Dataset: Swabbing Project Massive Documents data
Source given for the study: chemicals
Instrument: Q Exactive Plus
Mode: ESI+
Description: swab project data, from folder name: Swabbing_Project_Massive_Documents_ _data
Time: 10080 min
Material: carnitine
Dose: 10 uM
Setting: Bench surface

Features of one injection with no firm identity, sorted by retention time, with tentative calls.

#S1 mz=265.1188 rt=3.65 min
{71.050, 46} "C4H7O+ loss of C9H10N2O3", {81.070, 49} "C6H9+ loss of C7H8N2O4", {93.070, 75} "C7H9+ loss of C6H8N2O4", {95.050, 61} "C6H7O+ loss of C7H10N2O3", {95.086, 49} "C7H11+ loss of C6H6N2O4", {99.045, 94} "C5H7O2+ loss of C8H10N2O2", {105.070, 53} "C8H9+ loss of C5H8N2O4", {107.086, 56} "C8H11+ loss of C5H6N2O4"
{109.065, 68} "C7H9O+ loss of C6H8N2O3", {119.086, 58} "C9H11+ loss of C4H6N2O4", {121.065, 50} "C8H9O+ loss of C5H8N2O3", {121.101, 39} "C9H13+ loss of C4H4N2O4", {123.081, 43}, {135.081, 61} "C9H11O+ loss of C4H6N2O3", {145.065, 41} "C10H9O+ loss of C3H8N2O3", {159.117, 40} "C12H15+ loss of CH2N2O4"
{161.096, 42} "C11H13O+ loss of C2H4N2O3", {173.060, 43} "C11H9O2+ loss of C2H8N2O2", {187.112, 44}, {205.086, 44} "C12H13O3+ loss of CH4N2O", {205.122, 68}, {247.133, 100}
Interpretation: Ion formula C13H17N2O4+; adduct and structure open. This scan alone may not settle the call.

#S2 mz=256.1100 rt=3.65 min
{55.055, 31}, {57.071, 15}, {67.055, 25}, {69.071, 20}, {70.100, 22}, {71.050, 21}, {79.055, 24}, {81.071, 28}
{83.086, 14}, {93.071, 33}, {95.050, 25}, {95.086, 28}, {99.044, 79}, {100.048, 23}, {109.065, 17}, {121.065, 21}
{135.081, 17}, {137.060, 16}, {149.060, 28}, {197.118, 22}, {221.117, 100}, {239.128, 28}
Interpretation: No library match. No confident formula. Fragments with one fitting formula: 95.086 C7H11+, 93.071 C7H9+, 83.086 C6H11+, 81.071 C6H9+, 79.055 C6H7+, 71.050 C4H7O+, 69.071 C5H9+, 67.055 C5H7+, 57.071 C4H9+, 55.055 C4H7+.

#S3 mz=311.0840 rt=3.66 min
{69.034, 70} "C4H5O+", {71.050, 51} "C4H7O+", {81.070, 80} "C6H9+", {93.070, 91} "C7H9+", {95.050, 54} "C6H7O+", {95.086, 82} "C7H11+", {97.065, 56} "C6H9O+", {99.044, 69} "C5H7O2+"
{105.070, 62} "C8H9+", {107.086, 92} "C8H11+", {109.065, 65} "C7H9O+", {109.101, 56} "C8H13+", {111.081, 47} "C7H11O+", {119.086, 54} "C9H11+ loss of C3H4N4O4S", {121.101, 51} "C9H13+ loss of C3H2N4O4S", {123.081, 71}
{125.060, 89} "C7H9O2+ loss of C5H6N4O2S", {125.096, 88} "C8H13O+ loss of C4H2N4O3S", {209.117, 100} "C10H15N3O2+•", {225.112, 50} "C10H15N3O3+•", {275.162, 51}, {293.172, 75}
Interpretation: Likely Sulfadimethoxine, COc1cc(NS(=O)(=O)c2ccc(N)cc2)nc(OC)n1 or a close isomer (C12H14N4O4S, [M+H]+). This scan alone may not settle the call.
Possible structures for C12H14N4O4S [M+H]+ (probability): 35% Sulfadimethoxine, COc1cc(NS(=O)(=O)c2ccc(N)cc2)nc(OC)n1 | 7% Sulfadoxine, COc1ncnc(NS(=O)(=O)c2ccc(N)cc2)c1OC | 5% sulphamoprine, COc1cc(OC)nc(NS(=O)(=O)c2ccc(N)cc2)n1 | 53% not listed

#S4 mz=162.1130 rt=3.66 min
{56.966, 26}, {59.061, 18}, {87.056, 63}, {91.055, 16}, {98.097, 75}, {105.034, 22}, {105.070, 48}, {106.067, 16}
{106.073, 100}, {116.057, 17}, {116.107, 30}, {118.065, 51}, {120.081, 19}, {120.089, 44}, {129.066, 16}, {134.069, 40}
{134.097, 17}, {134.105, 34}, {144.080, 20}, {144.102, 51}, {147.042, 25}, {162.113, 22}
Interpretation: Ion formula C7H16NO3+; adduct and structure open.

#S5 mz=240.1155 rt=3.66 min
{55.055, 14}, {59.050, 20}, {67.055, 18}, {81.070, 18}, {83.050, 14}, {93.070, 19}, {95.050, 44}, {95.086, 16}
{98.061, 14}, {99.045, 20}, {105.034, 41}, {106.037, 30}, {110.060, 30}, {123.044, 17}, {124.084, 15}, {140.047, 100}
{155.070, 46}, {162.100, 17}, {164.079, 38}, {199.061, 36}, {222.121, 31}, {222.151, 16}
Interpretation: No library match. No confident formula. Fragments with one fitting formula: 95.086 C7H11+, 93.070 C7H9+, 81.070 C6H9+, 67.055 C5H7+, 59.050 C3H7O+, 55.055 C4H7+.

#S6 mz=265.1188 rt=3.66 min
{81.034, 47} "C5H5O+ loss of C8H12N2O3", {81.070, 46} "C6H9+ loss of C7H8N2O4", {93.070, 76} "C7H9+ loss of C6H8N2O4", {95.050, 71} "C6H7O+ loss of C7H10N2O3", {95.086, 44} "C7H11+ loss of C6H6N2O4", {99.044, 96} "C5H7O2+ loss of C8H10N2O2", {105.070, 50} "C8H9+ loss of C5H8N2O4", {107.086, 57} "C8H11+ loss of C5H6N2O4"
{109.065, 59} "C7H9O+ loss of C6H8N2O3", {119.086, 64} "C9H11+ loss of C4H6N2O4", {121.029, 96} "C7H5O2+ loss of C6H12N2O2", {121.065, 47} "C8H9O+ loss of C5H8N2O3", {121.101, 48} "C9H13+ loss of C4H4N2O4", {123.081, 45}, {135.081, 57} "C9H11O+ loss of C4H6N2O3", {145.065, 52} "C10H9O+ loss of C3H8N2O3"
{149.096, 47} "C10H13O+ loss of C3H4N2O3", {161.096, 44} "C11H13O+ loss of C2H4N2O3", {173.060, 52} "C11H9O2+ loss of C2H8N2O2", {205.086, 48} "C12H13O3+ loss of CH4N2O", {205.122, 67}, {247.133, 100}
Interpretation: Ion formula C13H17N2O4+; adduct and structure open. This scan alone may not settle the call.

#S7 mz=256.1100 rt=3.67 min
{55.055, 29} "C4H7+", {67.055, 15} "C5H7+ loss of C8H12ClNO2", {69.071, 13} "C5H9+ loss of C8H10ClNO2", {70.100, 17}, {71.050, 18} "C4H7O+ loss of C9H12ClNO", {79.055, 14} "C6H7+ loss of C7H12ClNO2", {81.070, 21} "C6H9+ loss of C7H10ClNO2", {93.070, 31} "C7H9+ loss of C6H10ClNO2"
{95.049, 13} "C6H7O+ loss of C7H12ClNO", {95.086, 26} "C7H11+ loss of C6H8ClNO2", {96.089, 15}, {99.045, 49} "C5H7O2+ loss of C8H12ClN", {100.048, 17}, {109.065, 17} "C7H9O+ loss of C6H10ClNO", {121.065, 13} "C8H9O+ loss of C5H10ClNO", {123.045, 13} "C7H7O2+ loss of C6H12ClN"
{149.060, 22} "C9H9O2+ loss of C4H10ClN", {197.117, 16}, {221.117, 100}, {238.147, 18}, {238.217, 12}, {239.129, 22}
Interpretation: Best ion formula, uncertain: C13H19ClNO2+. The call may need more than this one scan.
Possible structures for C13H18ClNO2 [M+H]+ (probability): 14% Radafaxine, CC1NC(C)(C)COC1(O)c1cccc(Cl)c1 | 3% hydroxybupropion, CC(NC(C)(C)CO)C(=O)c1cccc(Cl)c1 | 83% not listed

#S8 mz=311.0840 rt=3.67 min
{69.034, 68} "C4H5O+", {71.050, 54} "C4H7O+", {81.070, 86} "C6H9+", {93.070, 90} "C7H9+", {95.050, 68} "C6H7O+", {95.086, 81} "C7H11+", {97.065, 70} "C6H9O+", {99.045, 76} "C5H7O2+"
{105.070, 61} "C8H9+", {107.086, 100} "C8H11+", {109.065, 65} "C7H9O+", {109.102, 59} "C8H13+", {119.086, 58} "C9H11+ loss of C3H4N4O4S", {121.101, 54} "C9H13+ loss of C3H2N4O4S", {123.081, 75}, {125.060, 84} "C7H9O2+ loss of C5H6N4O2S"
{125.096, 89} "C8H13O+ loss of C4H2N4O3S", {209.117, 92} "C10H15N3O2+•", {225.112, 58} "C10H15N3O3+•", {275.164, 56}, {275.200, 50}, {293.174, 91}
Interpretation: Likely Sulfadimethoxine, COc1cc(NS(=O)(=O)c2ccc(N)cc2)nc(OC)n1 or a close isomer (C12H14N4O4S, [M+H]+). This scan alone may not settle the call.
Possible structures for C12H14N4O4S [M+H]+ (probability): 35% Sulfadimethoxine, COc1cc(NS(=O)(=O)c2ccc(N)cc2)nc(OC)n1 | 7% Sulfadoxine, COc1ncnc(NS(=O)(=O)c2ccc(N)cc2)c1OC | 5% sulphamoprine, COc1cc(OC)nc(NS(=O)(=O)c2ccc(N)cc2)n1 | 53% not listed

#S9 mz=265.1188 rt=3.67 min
{81.034, 51} "C5H5O+ loss of C8H12N2O3", {81.070, 48} "C6H9+ loss of C7H8N2O4", {93.070, 67} "C7H9+ loss of C6H8N2O4", {95.050, 62} "C6H7O+ loss of C7H10N2O3", {95.086, 45} "C7H11+ loss of C6H6N2O4", {99.044, 90} "C5H7O2+ loss of C8H10N2O2", {105.070, 49} "C8H9+ loss of C5H8N2O4", {107.086, 42} "C8H11+ loss of C5H6N2O4"
{109.065, 57} "C7H9O+ loss of C6H8N2O3", {119.086, 58} "C9H11+ loss of C4H6N2O4", {121.029, 82} "C7H5O2+ loss of C6H12N2O2", {121.065, 48} "C8H9O+ loss of C5H8N2O3", {123.081, 44}, {135.081, 54} "C9H11O+ loss of C4H6N2O3", {145.065, 47} "C10H9O+ loss of C3H8N2O3", {149.096, 43} "C10H13O+ loss of C3H4N2O3"
{159.117, 43} "C12H15+ loss of CH2N2O4", {161.096, 42} "C11H13O+ loss of C2H4N2O3", {173.060, 52} "C11H9O2+ loss of C2H8N2O2", {205.086, 50} "C12H13O3+ loss of CH4N2O", {205.122, 71}, {247.133, 100}
Interpretation: Ion formula C13H17N2O4+; adduct and structure open. This scan alone may not settle the call.

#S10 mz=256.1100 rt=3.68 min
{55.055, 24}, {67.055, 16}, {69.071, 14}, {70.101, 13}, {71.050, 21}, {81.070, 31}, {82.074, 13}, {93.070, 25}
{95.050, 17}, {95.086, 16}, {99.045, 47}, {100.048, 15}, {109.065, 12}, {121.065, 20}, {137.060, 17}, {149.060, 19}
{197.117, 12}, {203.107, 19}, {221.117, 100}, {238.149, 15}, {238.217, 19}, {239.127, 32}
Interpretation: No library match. No confident formula. Fragments with one fitting formula: 95.086 C7H11+, 93.070 C7H9+, 81.070 C6H9+, 71.050 C4H7O+, 69.071 C5H9+, 67.055 C5H7+, 55.055 C4H7+.

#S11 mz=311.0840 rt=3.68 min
{69.034, 70} "C4H5O+", {71.050, 61} "C4H7O+", {81.070, 91} "C6H9+", {93.070, 87} "C7H9+", {95.050, 55} "C6H7O+", {95.086, 95} "C7H11+", {97.065, 68} "C6H9O+", {99.044, 74} "C5H7O2+"
{105.070, 64} "C8H9+", {107.086, 100} "C8H11+", {109.065, 72} "C7H9O+", {109.102, 57} "C8H13+", {111.081, 60} "C7H11O+", {119.086, 67} "C9H11+ loss of C3H4N4O4S", {121.101, 59} "C9H13+ loss of C3H2N4O4S", {123.081, 73}
{125.060, 85} "C7H9O2+ loss of C5H6N4O2S", {125.096, 90} "C8H13O+ loss of C4H2N4O3S", {149.096, 59} "C10H13O+ loss of C2H2N4O3S", {209.117, 97} "C10H15N3O2+•", {275.199, 59}, {293.173, 94}
Interpretation: Likely Sulfadimethoxine, COc1cc(NS(=O)(=O)c2ccc(N)cc2)nc(OC)n1 or a close isomer (C12H14N4O4S, [M+H]+). This scan alone may not settle the call.
Possible structures for C12H14N4O4S [M+H]+ (probability): 35% Sulfadimethoxine, COc1cc(NS(=O)(=O)c2ccc(N)cc2)nc(OC)n1 | 7% Sulfadoxine, COc1ncnc(NS(=O)(=O)c2ccc(N)cc2)c1OC | 5% sulphamoprine, COc1cc(OC)nc(NS(=O)(=O)c2ccc(N)cc2)n1 | 53% not listed

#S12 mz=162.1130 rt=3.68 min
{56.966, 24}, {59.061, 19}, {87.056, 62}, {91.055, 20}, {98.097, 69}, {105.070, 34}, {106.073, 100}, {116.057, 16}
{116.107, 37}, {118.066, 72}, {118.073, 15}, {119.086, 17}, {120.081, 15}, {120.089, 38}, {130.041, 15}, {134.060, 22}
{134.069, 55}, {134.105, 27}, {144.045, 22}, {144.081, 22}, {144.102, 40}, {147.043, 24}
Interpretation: Ion formula C7H16NO3+; adduct and structure open. Some main peaks are unassigned, so the spectrum may be mixed.

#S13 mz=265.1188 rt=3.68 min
{81.070, 46} "C6H9+ loss of C7H8N2O4", {91.055, 41} "C7H7+ loss of C6H10N2O4", {93.070, 71} "C7H9+ loss of C6H8N2O4", {95.050, 66} "C6H7O+ loss of C7H10N2O3", {95.086, 41} "C7H11+ loss of C6H6N2O4", {99.044, 89} "C5H7O2+ loss of C8H10N2O2", {105.070, 59} "C8H9+ loss of C5H8N2O4", {107.086, 54} "C8H11+ loss of C5H6N2O4"
{109.065, 59} "C7H9O+ loss of C6H8N2O3", {119.086, 62} "C9H11+ loss of C4H6N2O4", {121.029, 68} "C7H5O2+ loss of C6H12N2O2", {121.065, 50} "C8H9O+ loss of C5H8N2O3", {123.081, 47}, {135.081, 55} "C9H11O+ loss of C4H6N2O3", {145.065, 48} "C10H9O+ loss of C3H8N2O3", {159.117, 39} "C12H15+ loss of CH2N2O4"
{161.096, 47} "C11H13O+ loss of C2H4N2O3", {173.060, 44} "C11H9O2+ loss of C2H8N2O2", {187.112, 38}, {205.086, 45} "C12H13O3+ loss of CH4N2O", {205.122, 65}, {247.133, 100}
Interpretation: Ion formula C13H17N2O4+; adduct and structure open. Class: Carboxylic acids and derivatives. This scan alone may not settle the call.

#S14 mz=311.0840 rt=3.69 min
{69.034, 60} "C4H5O+", {71.050, 58} "C4H7O+", {81.070, 81} "C6H9+", {93.070, 90} "C7H9+", {95.050, 48} "C6H7O+", {95.086, 75} "C7H11+", {97.065, 54} "C6H9O+", {99.045, 69} "C5H7O2+"
{105.070, 69} "C8H9+", {107.086, 100} "C8H11+", {109.065, 77} "C7H9O+", {109.102, 57} "C8H13+", {111.081, 65} "C7H11O+", {119.086, 71} "C9H11+ loss of C3H4N4O4S", {123.081, 64}, {125.060, 70} "C7H9O2+ loss of C5H6N4O2S"
{125.096, 79} "C8H13O+ loss of C4H2N4O3S", {149.096, 53} "C10H13O+ loss of C2H2N4O3S", {209.117, 67} "C10H15N3O2+•", {275.163, 44}, {275.199, 54}, {293.173, 79}
Interpretation: Likely Sulfadimethoxine, COc1cc(NS(=O)(=O)c2ccc(N)cc2)nc(OC)n1 or a close isomer (C12H14N4O4S, [M+H]+). This scan alone may not settle the call.
Possible structures for C12H14N4O4S [M+H]+ (probability): 35% Sulfadimethoxine, COc1cc(NS(=O)(=O)c2ccc(N)cc2)nc(OC)n1 | 7% Sulfadoxine, COc1ncnc(NS(=O)(=O)c2ccc(N)cc2)c1OC | 5% sulphamoprine, COc1cc(OC)nc(NS(=O)(=O)c2ccc(N)cc2)n1 | 53% not listed

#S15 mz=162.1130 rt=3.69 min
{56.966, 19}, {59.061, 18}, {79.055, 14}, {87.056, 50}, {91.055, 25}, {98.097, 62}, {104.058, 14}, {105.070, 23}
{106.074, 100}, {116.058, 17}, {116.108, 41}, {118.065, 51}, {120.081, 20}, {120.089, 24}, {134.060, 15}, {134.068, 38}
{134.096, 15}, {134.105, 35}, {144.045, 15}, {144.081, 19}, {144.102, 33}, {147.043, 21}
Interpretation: Ion formula C7H16NO3+; adduct and structure open.

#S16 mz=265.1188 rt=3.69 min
{81.070, 56} "C6H9+ loss of C7H8N2O4", {93.070, 71} "C7H9+ loss of C6H8N2O4", {95.050, 65} "C6H7O+ loss of C7H10N2O3", {95.086, 43} "C7H11+ loss of C6H6N2O4", {99.045, 79} "C5H7O2+ loss of C8H10N2O2", {105.070, 64} "C8H9+ loss of C5H8N2O4", {107.086, 46} "C8H11+ loss of C5H6N2O4", {109.065, 57} "C7H9O+ loss of C6H8N2O3"
{111.044, 49} "C6H7O2+ loss of C7H10N2O2", {119.086, 65} "C9H11+ loss of C4H6N2O4", {121.029, 47} "C7H5O2+ loss of C6H12N2O2", {121.065, 48} "C8H9O+ loss of C5H8N2O3", {123.081, 46}, {135.081, 57} "C9H11O+ loss of C4H6N2O3", {145.065, 45} "C10H9O+ loss of C3H8N2O3", {145.101, 47} "C11H13+ loss of C2H4N2O4"
{147.080, 50} "C10H11O+ loss of C3H6N2O3", {161.096, 43} "C11H13O+ loss of C2H4N2O3", {187.112, 44}, {205.086, 45} "C12H13O3+ loss of CH4N2O", {205.123, 68}, {247.133, 100}
Interpretation: Ion formula C13H17N2O4+; adduct and structure open. Class: Carboxylic acids and derivatives. This scan alone may not settle the call.

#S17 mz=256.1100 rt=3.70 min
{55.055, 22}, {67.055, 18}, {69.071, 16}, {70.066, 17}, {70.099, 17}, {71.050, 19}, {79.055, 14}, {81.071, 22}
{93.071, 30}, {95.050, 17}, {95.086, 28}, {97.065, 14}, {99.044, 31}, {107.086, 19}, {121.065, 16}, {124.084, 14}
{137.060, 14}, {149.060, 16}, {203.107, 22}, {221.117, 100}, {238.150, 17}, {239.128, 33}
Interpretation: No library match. No confident formula. Fragments with one fitting formula: 107.086 C8H11+, 95.086 C7H11+, 95.050 C6H7O+, 93.071 C7H9+, 81.071 C6H9+, 79.055 C6H7+, 71.050 C4H7O+, 70.066 C4H8N+, 69.071 C5H9+, 67.055 C5H7+, 55.055 C4H7+. Possible markers: 70.066 (proline immonium).

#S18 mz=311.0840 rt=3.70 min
{69.034, 54} "C4H5O+", {71.050, 55} "C4H7O+", {81.070, 71} "C6H9+", {93.070, 87} "C7H9+", {95.086, 61} "C7H11+", {97.065, 46} "C6H9O+", {99.045, 66} "C5H7O2+", {105.070, 72} "C8H9+"
{107.086, 100} "C8H11+", {109.065, 75} "C7H9O+", {111.081, 50} "C7H11O+", {119.086, 82} "C9H11+ loss of C3H4N4O4S", {121.102, 45} "C9H13+ loss of C3H2N4O4S", {123.081, 52}, {125.060, 50} "C7H9O2+ loss of C5H6N4O2S", {125.096, 84} "C8H13O+ loss of C4H2N4O3S"
{133.101, 44} "C10H13+ loss of C2H2N4O4S", {149.096, 44} "C10H13O+ loss of C2H2N4O3S", {171.117, 52}, {209.117, 43} "C10H15N3O2+•", {275.200, 46}, {293.174, 58}
Interpretation: Likely Sulfadimethoxine, COc1cc(NS(=O)(=O)c2ccc(N)cc2)nc(OC)n1 or a close isomer (C12H14N4O4S, [M+H]+). This scan alone may not settle the call.
Possible structures for C12H14N4O4S [M+H]+ (probability): 35% Sulfadimethoxine, COc1cc(NS(=O)(=O)c2ccc(N)cc2)nc(OC)n1 | 7% Sulfadoxine, COc1ncnc(NS(=O)(=O)c2ccc(N)cc2)c1OC | 5% sulphamoprine, COc1cc(OC)nc(NS(=O)(=O)c2ccc(N)cc2)n1 | 53% not listed

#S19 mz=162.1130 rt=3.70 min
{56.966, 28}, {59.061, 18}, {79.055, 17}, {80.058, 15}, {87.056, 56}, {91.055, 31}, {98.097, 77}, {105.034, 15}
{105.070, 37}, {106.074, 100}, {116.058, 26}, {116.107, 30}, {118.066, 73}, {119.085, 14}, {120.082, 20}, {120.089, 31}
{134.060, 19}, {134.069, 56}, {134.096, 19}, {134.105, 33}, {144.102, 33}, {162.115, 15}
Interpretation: Ion formula C7H16NO3+; adduct and structure open. This scan alone may not settle the call.

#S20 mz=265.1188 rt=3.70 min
{81.070, 42} "C6H9+ loss of C7H8N2O4", {93.070, 67} "C7H9+ loss of C6H8N2O4", {95.050, 61} "C6H7O+ loss of C7H10N2O3", {95.086, 37} "C7H11+ loss of C6H6N2O4", {99.044, 71} "C5H7O2+ loss of C8H10N2O2", {105.070, 64} "C8H9+ loss of C5H8N2O4", {107.086, 42} "C8H11+ loss of C5H6N2O4", {109.065, 52} "C7H9O+ loss of C6H8N2O3"
{111.044, 46} "C6H7O2+ loss of C7H10N2O2", {119.086, 63} "C9H11+ loss of C4H6N2O4", {121.065, 43} "C8H9O+ loss of C5H8N2O3", {123.081, 40}, {131.086, 42} "C10H11+ loss of C3H6N2O4", {135.081, 57} "C9H11O+ loss of C4H6N2O3", {145.101, 47} "C11H13+ loss of C2H4N2O4", {147.081, 55} "C10H11O+ loss of C3H6N2O3"
{159.117, 49} "C12H15+ loss of CH2N2O4", {161.096, 46} "C11H13O+ loss of C2H4N2O3", {187.112, 43}, {193.086, 38} "C11H13O3+ loss of C2H4N2O", {205.122, 58}, {247.133, 100}
Interpretation: Ion formula C13H17N2O4+; adduct and structure open. This scan alone may not settle the call.

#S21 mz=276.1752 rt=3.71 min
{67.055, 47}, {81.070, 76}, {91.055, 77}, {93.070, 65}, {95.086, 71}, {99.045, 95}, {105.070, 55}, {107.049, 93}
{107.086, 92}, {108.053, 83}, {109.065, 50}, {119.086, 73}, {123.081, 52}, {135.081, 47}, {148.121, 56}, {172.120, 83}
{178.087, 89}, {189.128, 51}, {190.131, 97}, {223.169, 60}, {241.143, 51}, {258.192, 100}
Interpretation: Best ion formula, uncertain: C20H22N+. The call may need more than this one scan. Some main peaks are unassigned, so the spectrum may be mixed.

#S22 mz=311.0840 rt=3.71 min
{71.050, 57} "C4H7O+", {81.070, 57} "C6H9+", {83.050, 38} "C5H7O+", {93.070, 73} "C7H9+", {95.086, 58} "C7H11+", {99.045, 69} "C5H7O2+", {105.070, 65} "C8H9+", {107.086, 100} "C8H11+"
{109.065, 77} "C7H9O+", {109.102, 36} "C8H13+", {119.086, 79} "C9H11+ loss of C3H4N4O4S", {121.101, 37} "C9H13+ loss of C3H2N4O4S", {123.081, 36}, {125.096, 65} "C8H13O+ loss of C4H2N4O3S", {127.076, 35} "C7H11O2+ loss of C5H4N4O2S", {133.101, 41} "C10H13+ loss of C2H2N4O4S"
{145.101, 35}, {147.117, 40}, {171.117, 75}, {189.128, 36} "C11H15N3+•", {275.201, 40}, {293.175, 45}
Interpretation: Likely Sulfadimethoxine, COc1cc(NS(=O)(=O)c2ccc(N)cc2)nc(OC)n1 or a close isomer (C12H14N4O4S, [M+H]+). This scan alone may not settle the call.
Possible structures for C12H14N4O4S [M+H]+ (probability): 35% Sulfadimethoxine, COc1cc(NS(=O)(=O)c2ccc(N)cc2)nc(OC)n1 | 7% Sulfadoxine, COc1ncnc(NS(=O)(=O)c2ccc(N)cc2)c1OC | 5% sulphamoprine, COc1cc(OC)nc(NS(=O)(=O)c2ccc(N)cc2)n1 | 53% not listed
